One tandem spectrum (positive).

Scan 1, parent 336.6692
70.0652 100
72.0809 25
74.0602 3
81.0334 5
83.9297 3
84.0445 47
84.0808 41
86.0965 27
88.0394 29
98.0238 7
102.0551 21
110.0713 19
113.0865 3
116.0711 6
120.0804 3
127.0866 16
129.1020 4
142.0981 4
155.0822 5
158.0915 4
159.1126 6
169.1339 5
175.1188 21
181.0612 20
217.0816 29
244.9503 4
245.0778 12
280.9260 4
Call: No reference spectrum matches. No formula scored well. Small ions: 127.0866 C6H11N2O+, 116.0711 C5H10NO2+, 110.0713 C5H8N3+, 102.0551 C4H8NO2+, 98.0238 C4H4NO2+, 88.0394 C3H6NO2+, 86.0965 C5H12N+, 84.0808 C5H10N+, 84.0445 C4H6NO+, 81.0334 C5H5O+, 72.0809 C4H10N+, 70.0652 C4H8N+. tR 1.7 min.

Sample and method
Source: Mus musculus
Instrument: Q Exactive
Preparation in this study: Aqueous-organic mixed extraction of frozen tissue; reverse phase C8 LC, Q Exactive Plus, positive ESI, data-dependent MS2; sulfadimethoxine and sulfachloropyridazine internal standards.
Time: 89 days post infection
Treatment: uninfected control
Health: healthy
Method: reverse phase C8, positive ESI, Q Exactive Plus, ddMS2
Material: large intestine tissue
Setting: 5 cm from anus
Data set: Mice GIMap Large-Intestine Positive
MassIVE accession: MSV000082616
